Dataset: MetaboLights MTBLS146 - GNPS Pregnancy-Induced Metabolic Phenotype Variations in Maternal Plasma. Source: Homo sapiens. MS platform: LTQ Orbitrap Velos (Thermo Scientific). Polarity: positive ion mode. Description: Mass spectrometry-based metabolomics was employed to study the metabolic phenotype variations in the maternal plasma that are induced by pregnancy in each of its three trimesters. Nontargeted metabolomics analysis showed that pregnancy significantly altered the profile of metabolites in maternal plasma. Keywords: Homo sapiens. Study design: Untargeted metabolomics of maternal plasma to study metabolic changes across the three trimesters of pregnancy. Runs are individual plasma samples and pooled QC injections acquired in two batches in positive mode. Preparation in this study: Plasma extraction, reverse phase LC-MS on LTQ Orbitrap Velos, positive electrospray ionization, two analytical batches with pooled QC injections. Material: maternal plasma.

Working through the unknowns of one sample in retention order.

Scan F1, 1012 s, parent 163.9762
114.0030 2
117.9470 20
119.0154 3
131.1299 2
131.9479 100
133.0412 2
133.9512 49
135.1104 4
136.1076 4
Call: Reads as inorganic or metal-containing ion. Estimated probability 0.80.

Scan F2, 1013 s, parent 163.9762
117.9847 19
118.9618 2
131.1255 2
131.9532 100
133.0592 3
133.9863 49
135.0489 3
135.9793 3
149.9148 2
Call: Reads as inorganic or metal-containing ion. Estimated probability 0.65.

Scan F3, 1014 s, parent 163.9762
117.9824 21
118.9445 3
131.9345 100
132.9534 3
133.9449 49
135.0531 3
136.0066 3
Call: Reads as inorganic or metal-containing ion. A better scan would help confirm this. Estimated probability 0.72.

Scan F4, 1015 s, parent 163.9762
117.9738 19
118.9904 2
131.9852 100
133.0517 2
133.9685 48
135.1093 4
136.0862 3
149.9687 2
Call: Reads as inorganic or metal-containing ion. A better scan would help confirm this. Estimated probability 0.71.

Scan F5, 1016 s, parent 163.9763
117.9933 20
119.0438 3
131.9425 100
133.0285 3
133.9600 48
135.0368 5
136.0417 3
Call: Reads as inorganic or metal-containing ion. A better scan would help confirm this. Estimated probability 0.77.

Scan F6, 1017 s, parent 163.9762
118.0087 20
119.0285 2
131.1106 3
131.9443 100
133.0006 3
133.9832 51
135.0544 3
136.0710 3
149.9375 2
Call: Reads as inorganic or metal-containing ion. A better scan would help confirm this. Estimated probability 0.76.

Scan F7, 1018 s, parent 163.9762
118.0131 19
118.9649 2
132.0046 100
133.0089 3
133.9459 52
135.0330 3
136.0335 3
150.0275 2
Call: Reads as inorganic or metal-containing ion. A better scan would help confirm this. Estimated probability 0.75.

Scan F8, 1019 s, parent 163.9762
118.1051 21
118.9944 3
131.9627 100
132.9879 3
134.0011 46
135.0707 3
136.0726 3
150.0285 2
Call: Probably not a sample metabolite as such: iron adduct ion, FeC3H8O4+. A better scan would help confirm this. Estimated probability 0.83.

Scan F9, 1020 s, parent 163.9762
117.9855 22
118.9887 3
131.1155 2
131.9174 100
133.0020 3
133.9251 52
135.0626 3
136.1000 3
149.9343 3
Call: Reads as inorganic or metal-containing ion. Estimated probability 0.80.

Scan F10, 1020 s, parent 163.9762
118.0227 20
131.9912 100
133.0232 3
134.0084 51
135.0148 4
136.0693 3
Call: Reads as inorganic or metal-containing ion. A better scan would help confirm this. Estimated probability 0.78.

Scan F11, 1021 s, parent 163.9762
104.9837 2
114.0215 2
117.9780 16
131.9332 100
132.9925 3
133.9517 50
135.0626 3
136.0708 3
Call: Reads as inorganic or metal-containing ion. Estimated probability 0.65.

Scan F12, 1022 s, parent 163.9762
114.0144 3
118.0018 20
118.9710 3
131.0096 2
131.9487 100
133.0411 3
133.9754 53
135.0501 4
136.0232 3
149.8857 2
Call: Reads as inorganic or metal-containing ion. A better scan would help confirm this. Estimated probability 0.74.

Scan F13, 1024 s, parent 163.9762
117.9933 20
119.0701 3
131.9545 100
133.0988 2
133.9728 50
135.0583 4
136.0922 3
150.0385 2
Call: Reads as inorganic or metal-containing ion. A better scan would help confirm this. Estimated probability 0.76.

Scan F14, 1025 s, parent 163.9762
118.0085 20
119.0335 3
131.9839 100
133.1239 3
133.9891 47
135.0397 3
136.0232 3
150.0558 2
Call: Reads as inorganic or metal-containing ion. A better scan would help confirm this. Estimated probability 0.71.

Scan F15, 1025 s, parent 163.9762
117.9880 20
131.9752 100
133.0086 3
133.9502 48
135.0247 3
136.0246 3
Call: Reads as inorganic or metal-containing ion. A better scan would help confirm this. Estimated probability 0.71.
